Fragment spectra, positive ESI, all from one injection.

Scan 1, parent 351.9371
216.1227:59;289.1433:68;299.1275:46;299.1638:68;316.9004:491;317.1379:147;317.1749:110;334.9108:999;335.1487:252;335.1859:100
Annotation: Precursor loses NH3 to 334.9108, H2O + NH3 to 316.9004. No formula scored well. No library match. Retention 5.1 min.

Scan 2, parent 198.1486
109.1011:31 C8H13+ loss of C3H7NO2;110.0963:36 C7H12N+ loss of C4H8O2;123.0802:24 C8H11O+ loss of C3H9NO;137.0960:17;138.0912:21 C8H12NO+ loss of C3H8O;152.1432:155 C10H18N+ loss of CH2O2;170.1537:18;174.9848:245;180.1380:522 C11H18NO+ loss of H2O;198.1486:999 precursor
Annotation: Ion formula probably C11H20NO2+. Retention 5.2 min.

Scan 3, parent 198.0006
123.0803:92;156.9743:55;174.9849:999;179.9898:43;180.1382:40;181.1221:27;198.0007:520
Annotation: Likely metal adduct ion. Retention 5.2 min.

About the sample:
Source given for the study: environmental samples
Acquired on: Q Exactive
Study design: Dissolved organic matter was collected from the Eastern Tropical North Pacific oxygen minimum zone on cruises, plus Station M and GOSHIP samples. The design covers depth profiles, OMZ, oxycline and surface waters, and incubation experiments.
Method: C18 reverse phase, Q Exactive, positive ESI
Extract: solid phase extraction (PPL), methanol
Material: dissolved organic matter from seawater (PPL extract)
Title: Lab ETNP 2017 and 2018
Accession: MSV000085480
